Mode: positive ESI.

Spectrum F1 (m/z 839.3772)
362.112;1.00 = C20H19NaO5+•
431.183;0.53
363.119;0.36 = C29H15+
432.186;0.08
401.172;0.04 = C24H26NaO4+
364.122;0.04
Annotation?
Ion formula probably C50H56NaO10+. RT 59.7 min.

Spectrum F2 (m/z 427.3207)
427.320;1.00 = precursor
69.071;0.93 = C5H9+
203.128;0.46
191.107;0.41 = C12H15O2+
267.174;0.39 = C19H23O+
83.086;0.31 = C6H11+
409.310;0.26 = C28H41O2+ loss of H2O
285.185;0.22 = C19H25O2+
381.315;0.22 = C27H41O+ loss of CH2O2
399.326;0.19 = C27H43O2+ loss of CO
125.133;0.13 = C9H17+
391.299;0.11
57.071;0.11 = C4H9+
81.070;0.10 = C6H9+
173.096;0.09 = C12H13O+
239.179;0.09 = C18H23+
107.086;0.09 = C8H11+
95.086;0.08 = C7H11+
What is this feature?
Likely formula C28H42O3 ([M+H]+, ion C28H43O3+). Class: Steroids and steroid derivatives. RT 59.5 min.
Possible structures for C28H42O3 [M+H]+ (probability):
- 5,8-Epidioxyergosta-6,9(11),22-trien-3-ol, CC(C)C(C)C=CC(C)C1CCC2C34C=CC5(CC(O)CCC5(C)C3=CCC12C)OO4: 7%
- CC(C)C(C)C=CC(C)C1CCC2C3C(=O)C4OC45CC(O)CCC5(C)C3=CCC12C: 6%
- not listed: 87%

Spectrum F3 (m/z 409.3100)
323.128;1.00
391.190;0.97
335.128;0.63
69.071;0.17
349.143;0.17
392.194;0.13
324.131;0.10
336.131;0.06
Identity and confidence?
Composition C28H41O2+; not identified further. Another ion of the same compound would help confirm this. Much of the strong signal is not assigned to this ion. RT 59.8 min.

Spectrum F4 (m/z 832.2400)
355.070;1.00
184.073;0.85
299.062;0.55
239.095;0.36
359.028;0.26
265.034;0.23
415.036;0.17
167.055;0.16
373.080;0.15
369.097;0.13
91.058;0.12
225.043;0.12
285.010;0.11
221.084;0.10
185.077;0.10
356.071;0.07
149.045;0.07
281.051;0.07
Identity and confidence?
Likely siloxane background ion. RT 59.8 min.

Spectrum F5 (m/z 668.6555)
650.644;1.00 = C42H84NO3+ loss of H2O
300.290;0.78 = C18H38NO2+
282.279;0.72 = C18H36NO+
60.045;0.53 = C2H6NO+
171.014;0.52
264.269;0.48 = C18H34N+
318.300;0.30 = C18H40NO3+
368.389;0.20 = C24H50NO+
392.308;0.19
265.253;0.16 = C18H33O+
632.634;0.16 = C42H82NO2+ loss of 2 H2O
173.011;0.15
172.013;0.14
391.306;0.11
651.648;0.11
153.003;0.09
393.305;0.09
155.019;0.08
Which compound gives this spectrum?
A weak lead: Cer 42:0;O3, C42H85NO4, [M+H]+. RT 59.8 min.

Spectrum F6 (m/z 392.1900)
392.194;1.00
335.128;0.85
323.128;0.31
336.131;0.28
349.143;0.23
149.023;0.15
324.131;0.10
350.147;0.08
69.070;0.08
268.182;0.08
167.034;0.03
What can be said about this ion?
Ion formula probably C21H30NO4S+. This spectrum alone may not be enough to confirm it. RT 59.7 min.

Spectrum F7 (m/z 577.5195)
577.519;1.00 = precursor
95.086;0.43 = C7H11+
83.086;0.33 = C6H11+
81.070;0.33 = C6H9+
109.101;0.27 = C8H13+
97.102;0.21 = C7H13+
71.086;0.21 = C5H11+
265.252;0.18 = C18H33O+
69.071;0.18 = C5H9+
85.102;0.18 = C6H13+
123.117;0.15 = C9H15+
239.237;0.14 = C16H31O+
57.071;0.13 = C4H9+
135.117;0.13 = C10H15+
67.055;0.13 = C5H7+
121.101;0.12 = C9H13+
111.117;0.11 = C8H15+
149.132;0.08 = C11H17+
Best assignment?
Ion formula probably C37H69O4+. RT 59.6 min.

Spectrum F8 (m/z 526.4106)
337.273;1.00 = C21H37O3+
229.143;0.97 = C12H21O4+
491.373;0.77 = C30H51O5+ loss of H2O + NH3
173.117;0.22 = C9H17O3+
109.101;0.22 = C8H13+
377.320;0.16 = C28H41+
155.107;0.10 = C9H15O2+
263.237;0.07 = C18H31O+
338.277;0.06
95.086;0.06 = C7H11+
492.377;0.06
67.055;0.05 = C5H7+
81.070;0.05 = C6H9+
245.226;0.04 = C18H29+
123.117;0.04
What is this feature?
Likely formula C30H52O6 ([M+NH4]+, ion C30H56NO6+). RT 59.8 min.

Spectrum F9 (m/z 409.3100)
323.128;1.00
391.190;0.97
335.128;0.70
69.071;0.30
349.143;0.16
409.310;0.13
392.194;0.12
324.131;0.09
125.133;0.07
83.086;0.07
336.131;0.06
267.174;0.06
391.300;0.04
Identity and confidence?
Composition C28H41O2+; not identified further. Another ion of the same compound would help confirm this. Much of the strong signal is not assigned to this ion. RT 60.1 min.

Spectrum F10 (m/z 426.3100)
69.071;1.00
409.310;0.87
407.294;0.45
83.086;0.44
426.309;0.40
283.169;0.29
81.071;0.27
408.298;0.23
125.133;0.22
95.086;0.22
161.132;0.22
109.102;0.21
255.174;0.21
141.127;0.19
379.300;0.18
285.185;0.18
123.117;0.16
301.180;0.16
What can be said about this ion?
Ranked ion formulas (unconfirmed): C26H40N3O2+ (95% of fragment height). The first would be C26H39N3O2 as [M+H]+. Under C26H40N3O2+: fragments: 285.185 C19H25O2+, 283.169 C19H23O2+, 255.174 C18H23O+, 161.132 C12H17+, 141.127 C9H17O+, 125.133 C9H17+, 123.117 C9H15+, 109.102 C8H13+, 95.086 C7H11+, 83.086 C6H11+, 81.071 C6H9+, 69.071 C5H9+. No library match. RT 58.7 min.

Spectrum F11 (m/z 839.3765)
362.112;1.00 = C20H19NaO5+•
431.183;0.52 = C25H28NaO5+
363.119;0.32 = C29H15+
432.186;0.06
401.172;0.04 = C24H26NaO4+
Annotation?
Ion formula probably C50H56NaO10+. RT 59.2 min.

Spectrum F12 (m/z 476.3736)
381.315;1.00 = C27H41O+ loss of C2H9NO3
69.071;0.63 = C5H9+
257.190;0.41 = C18H25O+
125.133;0.31 = C9H17+
83.086;0.27 = C6H11+
207.138;0.20 = C13H19O2+
309.279;0.18 = C20H37O2+
409.310;0.16 = C28H41O2+ loss of CH9NO2
427.321;0.15 = C28H43O3+ loss of CH7NO
133.101;0.15 = C10H13+
239.179;0.14 = C18H23+
441.336;0.13 = C29H45O3+ loss of H2O + NH3
205.195;0.13 = C15H25+
205.122;0.12 = C13H17O2+
363.304;0.11 = C27H39+
135.117;0.11 = C10H15+
299.200;0.10
57.071;0.09 = C4H9+
What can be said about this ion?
Composition C29H50NO4+; not identified further. Class: Steroids and steroid derivatives. A better scan would help confirm this. RT 59.3 min.

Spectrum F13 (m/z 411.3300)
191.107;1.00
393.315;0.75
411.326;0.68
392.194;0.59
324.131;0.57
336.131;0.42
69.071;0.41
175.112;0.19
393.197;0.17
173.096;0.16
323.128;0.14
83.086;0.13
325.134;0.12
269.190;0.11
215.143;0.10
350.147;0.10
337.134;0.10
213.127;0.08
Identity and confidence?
Small ions: 83.086 C6H11+, 69.071 C5H9+. No formula scored well. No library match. RT 59.9 min.

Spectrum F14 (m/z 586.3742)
377.320;1.00 = C28H41+
69.071;0.35 = C5H9+
175.112;0.35 = C12H15O+
173.096;0.32 = C12H13O+
157.101;0.27 = C12H13+
134.045;0.26 = C4H8NO4+
176.055;0.24 = C6H10NO5+
107.086;0.22 = C8H11+
158.045;0.22 = C6H8NO4+
83.086;0.20 = C6H11+
81.070;0.18 = C6H9+
95.086;0.16 = C7H11+
551.503;0.16
109.101;0.15 = C8H13+
187.112;0.15 = C13H15O+
121.101;0.12 = C9H13+
149.133;0.12 = C11H17+
159.117;0.11 = C12H15+
Best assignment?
Likely formula C34H51NO7 ([M+H]+, ion C34H52NO7+). RT 58.7 min.

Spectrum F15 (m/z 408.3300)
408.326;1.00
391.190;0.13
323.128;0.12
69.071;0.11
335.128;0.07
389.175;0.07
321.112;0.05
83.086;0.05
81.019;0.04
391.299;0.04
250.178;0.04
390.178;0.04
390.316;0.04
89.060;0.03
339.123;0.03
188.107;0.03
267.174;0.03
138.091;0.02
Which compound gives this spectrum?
Small ions: 89.060 C4H9O2+, 83.086 C6H11+, 69.071 C5H9+. No formula scored well. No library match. RT 58.6 min.

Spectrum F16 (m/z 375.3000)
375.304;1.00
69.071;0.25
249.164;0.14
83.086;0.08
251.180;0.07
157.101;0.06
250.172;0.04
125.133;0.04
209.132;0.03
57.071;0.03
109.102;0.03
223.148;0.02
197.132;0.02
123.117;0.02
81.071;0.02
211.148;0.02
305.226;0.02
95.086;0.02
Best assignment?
Small ions: 157.101 C12H13+, 125.133 C9H17+, 123.117 C9H15+, 109.102 C8H13+, 95.086 C7H11+, 83.086 C6H11+, 81.071 C6H9+, 69.071 C5H9+, 57.071 C4H9+. Ranked ion formulas (unconfirmed): C23H39N2O2+ (54% of fragment height). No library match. RT 60.0 min.

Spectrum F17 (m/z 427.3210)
427.321;1.00 = precursor
203.128;1.00
69.071;0.99 = C5H9+
267.174;0.41 = C19H23O+
83.086;0.39 = C6H11+
191.107;0.36 = C12H15O2+
409.310;0.31 = C28H41O2+ loss of H2O
381.315;0.25 = C27H41O+ loss of CH2O2
285.185;0.22 = C19H25O2+
399.326;0.19 = C27H43O2+ loss of CO
125.133;0.17 = C9H17+
57.071;0.16 = C4H9+
185.117;0.14 = C10H17O3+
81.071;0.13 = C6H9+
71.086;0.12 = C5H11+
139.112;0.12 = C9H15O+
391.300;0.12 = C28H39O+ loss of 2 H2O
121.101;0.12 = C9H13+
Best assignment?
Likely formula C28H42O3 ([M+H]+, ion C28H43O3+). RT 59.8 min.
Possible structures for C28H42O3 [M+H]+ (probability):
- 5,8-Epidioxyergosta-6,9(11),22-trien-3-ol, CC(C)C(C)C=CC(C)C1CCC2C34C=CC5(CC(O)CCC5(C)C3=CCC12C)OO4: 7%
- CC(C)C(C)C=CC(C)C1CCC2C3C(=O)C4OC45CC(O)CCC5(C)C3=CCC12C: 6%
- not listed: 87%

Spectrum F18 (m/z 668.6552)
650.644;1.00 = C42H84NO3+ loss of H2O
282.279;0.76 = C18H36NO+
300.290;0.74 = C18H38NO2+
171.014;0.55
60.045;0.52 = C2H6NO+
264.269;0.44 = C18H34N+
318.300;0.29 = C18H40NO3+
368.389;0.19 = C24H50NO+
392.308;0.18
172.013;0.16
173.011;0.15
632.634;0.14 = C42H82NO2+ loss of 2 H2O
651.648;0.13
265.253;0.12 = C18H33O+
391.306;0.12
393.304;0.09
153.003;0.08
155.019;0.08
Annotation?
A weak lead: Cer 42:0;O3, C42H85NO4, [M+H]+. RT 59.5 min.

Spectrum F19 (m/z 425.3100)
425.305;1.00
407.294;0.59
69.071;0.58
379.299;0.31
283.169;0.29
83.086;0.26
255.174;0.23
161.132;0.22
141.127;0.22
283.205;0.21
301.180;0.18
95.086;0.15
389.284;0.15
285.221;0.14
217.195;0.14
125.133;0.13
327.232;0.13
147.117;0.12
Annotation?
Small ions: 161.132 C12H17+, 147.117 C11H15+, 125.133 C9H17+, 95.086 C7H11+, 83.086 C6H11+, 69.071 C5H9+. No formula scored well. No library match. RT 58.6 min.

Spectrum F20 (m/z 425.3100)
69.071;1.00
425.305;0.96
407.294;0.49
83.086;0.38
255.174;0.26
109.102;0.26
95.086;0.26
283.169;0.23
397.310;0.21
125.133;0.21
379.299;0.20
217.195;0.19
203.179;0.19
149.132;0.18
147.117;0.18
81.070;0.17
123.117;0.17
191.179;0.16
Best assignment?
Small ions: 149.132 C11H17+, 147.117 C11H15+, 125.133 C9H17+, 123.117 C9H15+, 109.102 C8H13+, 95.086 C7H11+, 83.086 C6H11+, 81.070 C6H9+, 69.071 C5H9+. No formula scored well. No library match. RT 60.0 min.

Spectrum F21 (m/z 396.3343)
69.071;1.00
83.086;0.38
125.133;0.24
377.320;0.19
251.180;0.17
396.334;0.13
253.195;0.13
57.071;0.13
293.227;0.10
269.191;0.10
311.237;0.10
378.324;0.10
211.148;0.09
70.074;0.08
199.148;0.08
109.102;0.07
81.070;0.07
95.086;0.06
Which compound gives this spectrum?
Small ions: 125.133 C9H17+, 109.102 C8H13+, 95.086 C7H11+, 83.086 C6H11+, 81.070 C6H9+, 69.071 C5H9+, 57.071 C4H9+. No formula scored well. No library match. RT 58.8 min.

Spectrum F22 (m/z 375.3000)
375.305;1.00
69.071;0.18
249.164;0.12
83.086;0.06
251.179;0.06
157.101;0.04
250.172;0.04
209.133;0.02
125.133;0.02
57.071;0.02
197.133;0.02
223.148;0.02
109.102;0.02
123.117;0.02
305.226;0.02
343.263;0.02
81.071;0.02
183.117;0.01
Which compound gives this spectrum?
Small ions: 157.101 C12H13+, 125.133 C9H17+, 123.117 C9H15+, 109.102 C8H13+, 83.086 C6H11+, 81.071 C6H9+, 69.071 C5H9+, 57.071 C4H9+. Ranked ion formulas (unconfirmed): C23H39N2O2+ (59% of fragment height). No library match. RT 59.8 min.

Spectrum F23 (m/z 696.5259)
309.279;1.00 = C20H37O2+
89.060;0.15 = C4H9O2+
133.086;0.14 = C6H13O3+
310.282;0.06
177.112;0.04 = C8H17O4+
69.071;0.04
Which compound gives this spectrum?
[M+NH4]+ of C36H70O11; a weak lead is CCCCCCCCC=CCCCCCCCC(=O)OCCOCCOCCOCCOCCOCCOCCOCCOCCO or something close to it. RT 59.6 min.
Possible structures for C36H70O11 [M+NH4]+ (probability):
- CCCCCCCCC=CCCCCCCCC(=O)OCCOCCOCCOCCOCCOCCOCCOCCOCCO: 65%
- not listed: 35%

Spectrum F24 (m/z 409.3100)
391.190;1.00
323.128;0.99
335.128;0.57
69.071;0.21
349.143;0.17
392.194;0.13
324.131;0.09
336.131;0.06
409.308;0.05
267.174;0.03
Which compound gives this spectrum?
Composition C28H41O2+; not identified further. Another ion of the same compound would help confirm this. Much of the strong signal is not assigned to this ion. RT 58.9 min.

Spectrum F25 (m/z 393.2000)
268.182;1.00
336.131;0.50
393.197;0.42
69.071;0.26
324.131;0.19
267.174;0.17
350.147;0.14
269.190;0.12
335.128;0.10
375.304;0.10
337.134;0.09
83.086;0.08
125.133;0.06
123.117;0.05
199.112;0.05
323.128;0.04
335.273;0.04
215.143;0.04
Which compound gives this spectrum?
Ranked ion formulas (unconfirmed): C24H29N2OS+ (80% of fragment height). The first would be C24H28N2OS as [M+H]+. Under C24H29N2OS+: peaks explained: 269.190 C19H25O+, 267.174 C19H23O+, 215.143 C15H19O+, 199.112 C14H15O+, 125.133 C9H17+, 123.117 C9H15+, 83.086 C6H11+, 69.071 C5H9+. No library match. RT 59.3 min.

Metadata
Source: Aspergillus nidulans
MS platform: Q Exactive
Preparation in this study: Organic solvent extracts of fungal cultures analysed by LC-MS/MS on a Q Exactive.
Genotype: wild type
Strain: FGSC A4
Extract: organic solvent extract
Project: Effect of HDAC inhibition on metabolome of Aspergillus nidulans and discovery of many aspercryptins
